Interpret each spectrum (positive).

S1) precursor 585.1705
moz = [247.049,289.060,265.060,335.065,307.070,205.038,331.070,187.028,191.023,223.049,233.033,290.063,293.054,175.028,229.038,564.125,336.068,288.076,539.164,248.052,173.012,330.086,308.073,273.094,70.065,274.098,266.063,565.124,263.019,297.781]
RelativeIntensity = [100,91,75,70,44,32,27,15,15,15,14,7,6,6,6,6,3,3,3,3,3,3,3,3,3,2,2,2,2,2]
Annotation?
Tentative formulas, best first: C24H35NaO13P+ (score 0.11, explains 97%). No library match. RT = 2.3 min

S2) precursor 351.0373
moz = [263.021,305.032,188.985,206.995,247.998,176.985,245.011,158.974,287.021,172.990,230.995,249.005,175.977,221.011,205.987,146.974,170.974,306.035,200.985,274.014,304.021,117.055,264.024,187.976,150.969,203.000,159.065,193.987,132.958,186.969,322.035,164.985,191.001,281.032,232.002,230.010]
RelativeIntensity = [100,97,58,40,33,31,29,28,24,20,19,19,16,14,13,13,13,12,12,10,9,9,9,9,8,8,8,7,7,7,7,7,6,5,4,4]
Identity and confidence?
Precursor loses CH2O2 to 305.032, CH2O2 + H2O to 287.021, C6H10O5 to 188.985, C6H12O6 to 170.974. Small ions: 117.055 C5H9O3+. Formula: undetermined. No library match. RT = 2.2 min

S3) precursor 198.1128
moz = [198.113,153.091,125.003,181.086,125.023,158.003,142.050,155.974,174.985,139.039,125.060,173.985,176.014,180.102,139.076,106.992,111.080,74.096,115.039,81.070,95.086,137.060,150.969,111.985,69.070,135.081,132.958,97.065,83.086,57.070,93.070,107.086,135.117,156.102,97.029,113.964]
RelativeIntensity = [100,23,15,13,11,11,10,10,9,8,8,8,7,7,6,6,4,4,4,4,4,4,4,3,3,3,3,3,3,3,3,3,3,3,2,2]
label = ["precursor","C9H13O2+ (loss of CH3NO)","","C10H13O3+ (loss of NH3)","C6H5O3+ (loss of C4H11N)","","C6H8NO3+ (loss of C4H8)","","","C7H7O3+ (loss of C3H9N)","C7H9O2+ (loss of C3H7NO)","","","C10H14NO2+ (loss of H2O)","C8H11O2+ (loss of C2H5NO)","","C7H11O+ (loss of C3H5NO2)","C4H12N+ (loss of C6H4O3)","C5H7O3+ (loss of C5H9N)","C6H9+ (loss of C4H7NO3)","C7H11+ (loss of C3H5NO3)","C8H9O2+ (loss of C2H7NO)","","","C5H9+ (loss of C5H7NO3)","C9H11O+ (loss of CH5NO2)","","C6H9O+ (loss of C4H7NO2)","C6H11+ (loss of C4H5NO3)","C4H9+ (loss of C6H7NO3)","C7H9+ (loss of C3H7NO3)","C8H11+ (loss of C2H5NO3)","","C8H14NO2+ (loss of C2H2O)","C5H5O2+ (loss of C5H11NO)",""]
Annotation?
Tentative composition C10H16NO3+. RT = 2.2 min

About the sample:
Organism: Baboon
Mass spectrometer: Q Exactive
Study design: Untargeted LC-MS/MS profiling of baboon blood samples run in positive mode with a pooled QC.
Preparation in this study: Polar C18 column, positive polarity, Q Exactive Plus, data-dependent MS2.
This injection: material: blood; method: Polar C18, positive polarity, Q Exactive Plus, ddMS2
Dataset: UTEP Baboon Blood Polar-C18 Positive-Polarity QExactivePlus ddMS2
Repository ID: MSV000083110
